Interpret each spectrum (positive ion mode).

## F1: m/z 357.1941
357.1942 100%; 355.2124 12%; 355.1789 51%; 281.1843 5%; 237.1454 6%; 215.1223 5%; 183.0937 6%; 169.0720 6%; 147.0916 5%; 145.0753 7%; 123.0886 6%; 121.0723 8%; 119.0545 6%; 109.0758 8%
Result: Tentative formulas, best first: C17H30N2O4P+ 0.16. Low-mass fragments fit 169.0720 C6H9N4O2+, 109.0758 C6H9N2+. Elutes at 77 s.

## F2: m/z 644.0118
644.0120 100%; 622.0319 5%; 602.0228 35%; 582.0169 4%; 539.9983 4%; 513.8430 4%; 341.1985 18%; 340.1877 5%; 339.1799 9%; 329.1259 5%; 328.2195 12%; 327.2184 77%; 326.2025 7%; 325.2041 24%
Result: Reads as inorganic or metal-containing ion. This scan alone may not settle the call. (p = 0.78). Elutes at 3 s.

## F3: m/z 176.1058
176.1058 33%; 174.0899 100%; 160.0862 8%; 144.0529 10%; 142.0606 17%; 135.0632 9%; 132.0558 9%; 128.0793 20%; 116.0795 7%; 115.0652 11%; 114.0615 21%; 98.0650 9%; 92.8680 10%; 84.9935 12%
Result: Low-mass fragments fit 132.0558 C7H6N3+. Elutes at 19 s.

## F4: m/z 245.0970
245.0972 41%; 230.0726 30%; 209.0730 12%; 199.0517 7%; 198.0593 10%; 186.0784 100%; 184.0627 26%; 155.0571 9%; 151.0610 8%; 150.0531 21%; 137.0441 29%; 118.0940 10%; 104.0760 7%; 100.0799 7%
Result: Unassigned. Elutes at 15 s.

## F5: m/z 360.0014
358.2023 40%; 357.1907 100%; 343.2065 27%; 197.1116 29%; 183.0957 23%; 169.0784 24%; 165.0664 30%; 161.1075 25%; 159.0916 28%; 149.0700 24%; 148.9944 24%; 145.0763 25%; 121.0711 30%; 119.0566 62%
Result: Low-mass fragments fit 145.0763 C9H9N2+. Elutes at 46 s.

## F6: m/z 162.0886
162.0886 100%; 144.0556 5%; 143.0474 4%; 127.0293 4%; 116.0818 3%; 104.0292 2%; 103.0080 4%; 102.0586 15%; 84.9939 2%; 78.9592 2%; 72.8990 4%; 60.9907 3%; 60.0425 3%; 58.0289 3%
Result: Neutral losses: CH2O2 to 116.0818. Low-mass fragments fit 116.0818 C4H10N3O+, 58.0289 C2H4NO+. Elutes at 20 s.

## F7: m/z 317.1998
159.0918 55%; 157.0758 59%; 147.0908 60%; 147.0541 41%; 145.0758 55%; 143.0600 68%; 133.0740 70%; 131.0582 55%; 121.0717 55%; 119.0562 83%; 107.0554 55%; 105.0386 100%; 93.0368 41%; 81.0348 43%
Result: Low-mass fragments fit 157.0758 C10H9N2+, 145.0758 C9H9N2+, 143.0600 C9H7N2+. Elutes at 59 s.

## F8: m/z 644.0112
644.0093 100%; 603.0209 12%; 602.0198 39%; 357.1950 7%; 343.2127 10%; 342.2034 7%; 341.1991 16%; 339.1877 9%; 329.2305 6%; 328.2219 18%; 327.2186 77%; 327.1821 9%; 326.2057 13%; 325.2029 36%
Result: Reads as inorganic or metal-containing ion. This scan alone may not settle the call. (p = 0.78). Elutes at 6 s.

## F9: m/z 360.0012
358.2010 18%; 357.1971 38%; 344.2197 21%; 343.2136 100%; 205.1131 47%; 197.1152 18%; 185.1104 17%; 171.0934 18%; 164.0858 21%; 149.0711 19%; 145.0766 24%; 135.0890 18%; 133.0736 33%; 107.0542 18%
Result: Low-mass fragments fit 145.0766 C9H9N2+. Elutes at 39 s.

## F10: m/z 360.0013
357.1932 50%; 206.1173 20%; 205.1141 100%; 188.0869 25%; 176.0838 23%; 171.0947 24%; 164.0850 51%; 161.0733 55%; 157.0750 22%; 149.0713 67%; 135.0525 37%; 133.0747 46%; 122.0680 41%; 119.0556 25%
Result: Not annotated. Elutes at 37 s.

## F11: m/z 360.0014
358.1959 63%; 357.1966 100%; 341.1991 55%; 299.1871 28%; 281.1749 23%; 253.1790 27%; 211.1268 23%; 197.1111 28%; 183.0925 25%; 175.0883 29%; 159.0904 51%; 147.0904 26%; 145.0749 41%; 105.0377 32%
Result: Unknown. Elutes at 51 s.

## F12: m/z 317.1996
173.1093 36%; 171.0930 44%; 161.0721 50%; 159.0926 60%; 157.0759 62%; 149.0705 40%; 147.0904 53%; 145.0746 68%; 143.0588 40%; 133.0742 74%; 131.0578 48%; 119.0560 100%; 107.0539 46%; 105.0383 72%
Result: Low-mass fragments fit 157.0759 C10H9N2+. Elutes at 24 s.

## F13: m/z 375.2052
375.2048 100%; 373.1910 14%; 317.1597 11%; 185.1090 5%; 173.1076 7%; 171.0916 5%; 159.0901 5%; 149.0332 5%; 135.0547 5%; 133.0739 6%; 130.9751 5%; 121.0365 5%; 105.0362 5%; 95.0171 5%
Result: Best ion formula, uncertain: C22H28N2NaO2+. Elutes at 31 s.

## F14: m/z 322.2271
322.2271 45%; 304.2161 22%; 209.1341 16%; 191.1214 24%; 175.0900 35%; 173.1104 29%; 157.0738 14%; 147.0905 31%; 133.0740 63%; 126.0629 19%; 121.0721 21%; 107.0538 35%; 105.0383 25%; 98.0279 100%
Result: Neutral losses: H2O to 304.2161. Elutes at 35 s.

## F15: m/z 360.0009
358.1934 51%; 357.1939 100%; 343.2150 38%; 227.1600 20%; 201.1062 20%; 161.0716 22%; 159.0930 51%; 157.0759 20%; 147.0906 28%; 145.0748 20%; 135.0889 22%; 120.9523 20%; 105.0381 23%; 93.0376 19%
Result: Low-mass fragments fit 157.0759 C10H9N2+. Elutes at 50 s.

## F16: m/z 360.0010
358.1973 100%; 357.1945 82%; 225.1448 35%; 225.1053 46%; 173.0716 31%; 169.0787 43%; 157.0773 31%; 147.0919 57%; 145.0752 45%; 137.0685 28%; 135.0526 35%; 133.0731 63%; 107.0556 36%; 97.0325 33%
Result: No annotation. Elutes at 54 s.

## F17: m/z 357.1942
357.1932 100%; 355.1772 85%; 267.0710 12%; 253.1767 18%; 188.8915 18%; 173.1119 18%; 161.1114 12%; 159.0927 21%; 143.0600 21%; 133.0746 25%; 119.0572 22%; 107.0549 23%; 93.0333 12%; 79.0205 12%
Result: Tentative formulas, best first: C17H30N2O4P+ 0.13. Low-mass fragments fit 143.0600 C9H7N2+, 93.0333 C6H5O+. Elutes at 65 s.

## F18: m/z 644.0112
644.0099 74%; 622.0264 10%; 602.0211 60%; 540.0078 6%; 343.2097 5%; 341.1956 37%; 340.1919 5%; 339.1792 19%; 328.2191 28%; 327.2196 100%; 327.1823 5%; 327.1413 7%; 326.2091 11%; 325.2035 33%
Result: Reads as inorganic or metal-containing ion. This scan alone may not settle the call. (p = 0.78). Elutes at 4 s.

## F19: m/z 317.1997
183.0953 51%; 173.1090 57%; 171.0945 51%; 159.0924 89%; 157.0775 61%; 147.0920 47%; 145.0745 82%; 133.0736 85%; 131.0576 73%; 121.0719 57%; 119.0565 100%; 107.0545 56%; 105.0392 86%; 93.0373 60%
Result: No annotation. Elutes at 64 s.

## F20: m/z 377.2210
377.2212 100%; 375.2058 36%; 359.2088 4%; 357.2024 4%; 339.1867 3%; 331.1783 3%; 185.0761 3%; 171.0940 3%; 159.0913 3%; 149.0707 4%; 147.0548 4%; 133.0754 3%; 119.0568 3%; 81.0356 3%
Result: Neutral losses: H2O to 359.2088. Elutes at 23 s.

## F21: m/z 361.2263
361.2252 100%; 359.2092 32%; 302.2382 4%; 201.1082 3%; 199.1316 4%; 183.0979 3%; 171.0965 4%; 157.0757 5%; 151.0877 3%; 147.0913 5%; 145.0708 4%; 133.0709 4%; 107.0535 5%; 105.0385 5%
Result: Low-mass fragments fit 157.0757 C10H9N2+. Elutes at 48 s.

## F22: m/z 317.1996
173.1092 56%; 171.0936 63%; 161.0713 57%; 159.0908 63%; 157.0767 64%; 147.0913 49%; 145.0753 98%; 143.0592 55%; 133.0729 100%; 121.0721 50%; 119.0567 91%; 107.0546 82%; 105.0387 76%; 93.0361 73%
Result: No annotation. Elutes at 61 s.

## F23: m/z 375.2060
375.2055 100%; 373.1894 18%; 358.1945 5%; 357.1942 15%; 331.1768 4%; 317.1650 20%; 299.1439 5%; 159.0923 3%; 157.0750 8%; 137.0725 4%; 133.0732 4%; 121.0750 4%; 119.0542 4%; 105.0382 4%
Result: Best ion formula, uncertain: C24H27N2O2+. This scan alone may not settle the call. Elutes at 69 s.

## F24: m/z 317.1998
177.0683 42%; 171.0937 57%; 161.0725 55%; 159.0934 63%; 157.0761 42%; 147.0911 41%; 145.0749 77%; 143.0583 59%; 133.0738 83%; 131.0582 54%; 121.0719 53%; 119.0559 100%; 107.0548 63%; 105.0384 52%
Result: Low-mass fragments fit 157.0761 C10H9N2+. Elutes at 22 s.

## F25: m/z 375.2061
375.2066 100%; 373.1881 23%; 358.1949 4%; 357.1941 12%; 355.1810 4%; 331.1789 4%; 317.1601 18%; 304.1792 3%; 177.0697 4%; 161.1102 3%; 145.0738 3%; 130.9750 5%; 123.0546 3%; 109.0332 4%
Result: Best ion formula, uncertain: C24H27N2O2+. This scan alone may not settle the call. Elutes at 67 s.

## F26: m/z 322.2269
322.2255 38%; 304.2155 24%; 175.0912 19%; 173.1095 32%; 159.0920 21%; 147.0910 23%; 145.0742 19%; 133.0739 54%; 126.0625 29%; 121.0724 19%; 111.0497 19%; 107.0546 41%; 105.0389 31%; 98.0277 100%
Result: Neutral losses: H2O to 304.2155. Elutes at 40 s.

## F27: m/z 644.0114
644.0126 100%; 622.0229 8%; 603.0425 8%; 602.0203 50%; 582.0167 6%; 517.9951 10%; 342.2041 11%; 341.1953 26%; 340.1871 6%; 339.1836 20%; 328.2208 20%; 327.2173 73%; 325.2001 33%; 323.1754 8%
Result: Reads as inorganic or metal-containing ion. This scan alone may not settle the call. (p = 0.78). Elutes at 8 s.

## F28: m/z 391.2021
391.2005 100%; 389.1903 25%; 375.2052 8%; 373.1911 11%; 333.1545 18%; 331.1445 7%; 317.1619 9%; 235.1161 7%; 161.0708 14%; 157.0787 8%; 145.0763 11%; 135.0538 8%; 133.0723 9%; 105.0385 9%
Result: Best ion formula, uncertain: C24H27N2O3+. This scan alone may not settle the call. Elutes at 33 s.

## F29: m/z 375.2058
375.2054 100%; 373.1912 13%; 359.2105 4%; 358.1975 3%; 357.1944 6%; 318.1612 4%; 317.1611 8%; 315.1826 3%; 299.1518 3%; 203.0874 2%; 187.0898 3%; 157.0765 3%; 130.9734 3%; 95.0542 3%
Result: Neutral losses: H2O to 357.1944. Low-mass fragments fit 157.0765 C10H9N2+. Elutes at 32 s.

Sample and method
Source: Sarcophyton trocheliophorum
MS platform: maXis
Run details: method: C18 reverse phase, ESI positive, maXis; material: soft coral crude extract; extract: dichloromethane-methanol (1:1); setting: West Channel; latitude and longitude as deposited: 7.54 N, 134.47 E
Dataset: Sarcophyton coral samples from Palau
MassIVE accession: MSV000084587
